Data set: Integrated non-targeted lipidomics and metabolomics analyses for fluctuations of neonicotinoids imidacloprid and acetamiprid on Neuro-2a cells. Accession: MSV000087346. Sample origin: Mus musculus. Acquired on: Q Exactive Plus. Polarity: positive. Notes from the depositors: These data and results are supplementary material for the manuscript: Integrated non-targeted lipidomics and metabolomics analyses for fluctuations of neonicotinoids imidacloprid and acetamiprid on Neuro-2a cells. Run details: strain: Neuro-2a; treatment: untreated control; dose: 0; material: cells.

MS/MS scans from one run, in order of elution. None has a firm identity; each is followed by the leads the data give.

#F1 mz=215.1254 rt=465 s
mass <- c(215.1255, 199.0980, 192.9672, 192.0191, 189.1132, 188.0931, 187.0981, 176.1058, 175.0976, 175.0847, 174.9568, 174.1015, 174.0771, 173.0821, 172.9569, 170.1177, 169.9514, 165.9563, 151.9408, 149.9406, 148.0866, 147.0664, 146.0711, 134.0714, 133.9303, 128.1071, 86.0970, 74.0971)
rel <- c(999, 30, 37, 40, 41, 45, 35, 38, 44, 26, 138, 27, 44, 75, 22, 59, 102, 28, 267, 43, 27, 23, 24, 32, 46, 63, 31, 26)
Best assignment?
Low-mass fragments fit 134.0714 C7H8N3+, 86.0970 C5H12N+.

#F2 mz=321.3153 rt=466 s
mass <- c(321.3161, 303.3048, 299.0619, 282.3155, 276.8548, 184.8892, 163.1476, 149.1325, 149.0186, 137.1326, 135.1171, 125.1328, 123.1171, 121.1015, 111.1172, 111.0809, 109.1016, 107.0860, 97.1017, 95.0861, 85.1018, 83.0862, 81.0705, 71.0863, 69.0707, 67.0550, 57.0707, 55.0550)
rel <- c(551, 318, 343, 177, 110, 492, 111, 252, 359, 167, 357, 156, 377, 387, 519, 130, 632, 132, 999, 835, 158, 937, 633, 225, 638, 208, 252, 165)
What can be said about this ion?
Likely formula C22H42O2 ([M+H-H2O]+, ion C22H41O+). Likely class: Fatty Acyls.
Peaks:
  55.0550: C4H7+
  57.0707: C4H9+
  67.0550: C5H7+
  69.0707: C5H9+
  71.0863: C5H11+
  81.0705: C6H9+
  83.0862: C6H11+
  85.1018: C6H13+
  95.0861: C7H11+
  97.1017: C7H13+
  107.0860: C8H11+
  109.1016: C8H13+
  111.0809: C7H11O+
  111.1172: C8H15+
  121.1015: C9H13+
  123.1171: C9H15+
  125.1328: C9H17+
  135.1171: C10H15+
  137.1326: C10H17+
  149.1325: C11H17+
  163.1476: C12H19+
  303.3048: C22H39+
  321.3161: C22H41O+ precursor

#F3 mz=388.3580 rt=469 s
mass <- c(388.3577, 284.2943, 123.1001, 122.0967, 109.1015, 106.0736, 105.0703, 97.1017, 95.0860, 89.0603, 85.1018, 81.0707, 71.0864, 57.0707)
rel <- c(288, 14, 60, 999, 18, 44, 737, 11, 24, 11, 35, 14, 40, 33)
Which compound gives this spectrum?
Tentatively N-(2-phenylethyl)octadecanamide, CCCCCCCCCCCCCCCCCC(=O)NCCc1ccccc1 or a related isomer (C26H45NO, [M+H]+). The candidate was generated in silico. Likely class: Fatty Acyls.
Peaks:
  105.0703: C8H9+
  122.0967: C8H12N+
  388.3577: C26H46NO+ precursor
Chance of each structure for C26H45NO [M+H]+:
  N-(2-phenylethyl)octadecanamide, CCCCCCCCCCCCCCCCCC(=O)NCCc1ccccc1 (in silico), p=0.68
  not listed, p=0.32

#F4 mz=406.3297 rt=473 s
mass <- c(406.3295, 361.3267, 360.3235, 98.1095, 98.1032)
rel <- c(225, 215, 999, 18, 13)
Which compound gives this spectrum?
Ion formula probably C23H45NNaO3+.
Peaks:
  360.3235: C22H43NNaO+
  406.3295: C23H45NNaO3+ precursor
Chance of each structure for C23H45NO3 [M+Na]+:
  Serinolamide A, CCCCCCCCCCCCCC=CCCC(=O)N(C)C(CO)COC, p=0.26
  not listed, p=0.74

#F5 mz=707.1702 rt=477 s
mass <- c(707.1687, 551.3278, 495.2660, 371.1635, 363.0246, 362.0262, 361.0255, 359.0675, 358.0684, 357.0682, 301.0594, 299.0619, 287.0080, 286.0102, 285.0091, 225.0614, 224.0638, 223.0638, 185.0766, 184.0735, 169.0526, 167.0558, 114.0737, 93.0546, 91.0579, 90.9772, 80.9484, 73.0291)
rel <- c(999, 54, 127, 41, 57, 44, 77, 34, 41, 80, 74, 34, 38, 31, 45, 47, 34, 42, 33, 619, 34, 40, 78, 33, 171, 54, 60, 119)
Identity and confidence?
Low-mass fragments fit 93.0546 C3H9O3+, 73.0291 C3H5O2+.

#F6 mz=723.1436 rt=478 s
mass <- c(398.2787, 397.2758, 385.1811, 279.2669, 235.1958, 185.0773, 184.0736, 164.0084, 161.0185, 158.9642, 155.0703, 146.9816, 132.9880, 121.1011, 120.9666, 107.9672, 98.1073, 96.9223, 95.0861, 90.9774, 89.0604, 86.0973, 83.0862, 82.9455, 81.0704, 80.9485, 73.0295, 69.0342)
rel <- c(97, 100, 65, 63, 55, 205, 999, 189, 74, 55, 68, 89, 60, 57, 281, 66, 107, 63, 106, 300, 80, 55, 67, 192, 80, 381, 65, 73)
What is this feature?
Low-mass fragments fit 121.1011 C9H13+, 95.0861 C7H11+, 89.0604 C4H9O2+, 86.0973 C5H12N+, 83.0862 C6H11+, 81.0704 C6H9+, 69.0342 C4H5O+.

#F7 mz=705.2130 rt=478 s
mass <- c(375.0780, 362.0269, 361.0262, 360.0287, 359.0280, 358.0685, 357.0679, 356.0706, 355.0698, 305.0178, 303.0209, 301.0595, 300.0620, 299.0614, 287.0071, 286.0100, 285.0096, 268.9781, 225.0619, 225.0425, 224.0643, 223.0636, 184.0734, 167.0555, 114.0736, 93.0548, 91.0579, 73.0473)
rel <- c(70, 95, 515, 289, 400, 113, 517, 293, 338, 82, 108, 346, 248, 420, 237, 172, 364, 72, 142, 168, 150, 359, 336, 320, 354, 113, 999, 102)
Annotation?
Low-mass fragments fit 93.0548 C3H9O3+.

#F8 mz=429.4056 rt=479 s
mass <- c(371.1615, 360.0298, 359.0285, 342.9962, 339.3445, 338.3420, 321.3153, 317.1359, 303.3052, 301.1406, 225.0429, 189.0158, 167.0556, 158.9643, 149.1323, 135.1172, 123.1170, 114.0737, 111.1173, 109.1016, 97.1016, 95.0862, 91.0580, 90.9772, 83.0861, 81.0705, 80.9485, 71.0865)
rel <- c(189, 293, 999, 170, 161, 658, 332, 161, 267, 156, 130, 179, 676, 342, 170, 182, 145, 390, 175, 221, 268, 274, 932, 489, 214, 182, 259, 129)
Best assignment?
Ion formula probably C25H53N2O3+. A better scan would help confirm this. Some main peaks are unassigned, so the spectrum may be mixed.

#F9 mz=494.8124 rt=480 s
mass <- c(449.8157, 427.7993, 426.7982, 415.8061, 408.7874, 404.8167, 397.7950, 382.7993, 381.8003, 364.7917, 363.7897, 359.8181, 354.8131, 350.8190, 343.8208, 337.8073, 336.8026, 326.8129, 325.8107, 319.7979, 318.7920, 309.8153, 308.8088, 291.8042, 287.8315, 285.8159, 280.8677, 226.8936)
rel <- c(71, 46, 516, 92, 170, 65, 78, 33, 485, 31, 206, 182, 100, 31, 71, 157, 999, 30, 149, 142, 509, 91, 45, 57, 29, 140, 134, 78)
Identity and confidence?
Likely inorganic or metal-containing ion.

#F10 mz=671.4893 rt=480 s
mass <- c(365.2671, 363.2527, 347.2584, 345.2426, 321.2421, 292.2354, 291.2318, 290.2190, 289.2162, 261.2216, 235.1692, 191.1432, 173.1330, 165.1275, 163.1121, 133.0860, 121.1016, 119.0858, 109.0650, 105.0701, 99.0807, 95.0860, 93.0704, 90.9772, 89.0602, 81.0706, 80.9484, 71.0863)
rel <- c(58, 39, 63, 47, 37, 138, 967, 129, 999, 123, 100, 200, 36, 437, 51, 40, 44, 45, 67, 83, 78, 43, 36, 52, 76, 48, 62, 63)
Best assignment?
Likely formula C41H66O7 ([M+H]+, ion C41H67O7+). Likely class: Fatty Acyls.
Peaks:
  71.0863: C5H11+
  81.0706: C6H9+
  95.0860: C7H11+
  99.0807: C6H11O+
  105.0701: C8H9+
  109.0650: C7H9O+
  119.0858: C9H11+
  121.1016: C9H13+
  163.1121: C11H15O+
  165.1275: C11H17O+
  191.1432: C13H19O+
  235.1692: C15H23O2+
  261.2216: C18H29O+
  289.2162: C19H29O2+
  291.2318: C19H31O2+
  345.2426: C22H33O3+
  347.2584: C22H35O3+

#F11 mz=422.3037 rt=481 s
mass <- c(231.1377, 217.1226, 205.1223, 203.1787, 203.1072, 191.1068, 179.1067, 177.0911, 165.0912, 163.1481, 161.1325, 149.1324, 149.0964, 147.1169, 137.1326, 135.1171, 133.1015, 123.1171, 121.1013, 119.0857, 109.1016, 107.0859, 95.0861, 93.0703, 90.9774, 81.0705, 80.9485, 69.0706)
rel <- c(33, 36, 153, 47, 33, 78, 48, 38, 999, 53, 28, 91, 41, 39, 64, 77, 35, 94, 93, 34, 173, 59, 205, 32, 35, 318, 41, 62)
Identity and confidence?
Low-mass fragments fit 163.1481 C12H19+, 149.1324 C11H17+, 137.1326 C10H17+, 135.1171 C10H15+, 123.1171 C9H15+, 121.1013 C9H13+, 109.1016 C8H13+, 107.0859 C8H11+, 95.0861 C7H11+, 81.0705 C6H9+, 69.0706 C5H9+. Candidate ion formulas, none certain: C28H40NO2+ (score 0.30, explains 94%).

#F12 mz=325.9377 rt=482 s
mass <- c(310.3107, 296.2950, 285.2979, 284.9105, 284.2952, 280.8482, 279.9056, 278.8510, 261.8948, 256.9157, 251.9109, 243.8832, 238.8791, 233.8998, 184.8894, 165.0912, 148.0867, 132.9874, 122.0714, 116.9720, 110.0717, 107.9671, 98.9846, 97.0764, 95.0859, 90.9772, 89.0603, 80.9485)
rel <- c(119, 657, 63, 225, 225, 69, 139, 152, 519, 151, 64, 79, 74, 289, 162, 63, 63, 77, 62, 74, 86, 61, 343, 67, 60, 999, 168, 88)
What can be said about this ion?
Likely inorganic or metal-containing ion.

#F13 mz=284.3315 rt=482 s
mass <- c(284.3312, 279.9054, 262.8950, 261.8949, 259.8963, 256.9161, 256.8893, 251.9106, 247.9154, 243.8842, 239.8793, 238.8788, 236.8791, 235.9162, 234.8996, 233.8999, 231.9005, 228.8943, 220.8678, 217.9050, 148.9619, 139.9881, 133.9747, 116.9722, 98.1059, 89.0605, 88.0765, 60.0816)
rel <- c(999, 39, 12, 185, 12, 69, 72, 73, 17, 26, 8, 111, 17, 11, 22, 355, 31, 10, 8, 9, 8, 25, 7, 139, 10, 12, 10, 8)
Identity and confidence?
Likely inorganic or metal-containing ion.

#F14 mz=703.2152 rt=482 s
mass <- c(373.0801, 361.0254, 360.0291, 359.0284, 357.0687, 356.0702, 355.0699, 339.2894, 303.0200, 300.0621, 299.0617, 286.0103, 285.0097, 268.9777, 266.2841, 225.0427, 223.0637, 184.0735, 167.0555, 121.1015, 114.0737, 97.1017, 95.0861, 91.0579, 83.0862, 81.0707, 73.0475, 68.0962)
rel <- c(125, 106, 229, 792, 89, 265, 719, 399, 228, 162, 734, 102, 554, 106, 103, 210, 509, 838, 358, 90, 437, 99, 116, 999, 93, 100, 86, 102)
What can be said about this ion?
Likely siloxane background ion.

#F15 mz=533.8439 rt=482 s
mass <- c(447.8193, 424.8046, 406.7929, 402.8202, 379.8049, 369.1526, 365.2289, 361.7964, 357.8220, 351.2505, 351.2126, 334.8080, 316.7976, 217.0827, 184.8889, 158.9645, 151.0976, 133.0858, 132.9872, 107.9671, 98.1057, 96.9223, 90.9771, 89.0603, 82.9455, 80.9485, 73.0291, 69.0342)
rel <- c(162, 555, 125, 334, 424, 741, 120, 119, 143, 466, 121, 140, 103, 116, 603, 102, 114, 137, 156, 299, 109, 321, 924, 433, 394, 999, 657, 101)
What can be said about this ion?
Likely inorganic or metal-containing ion.
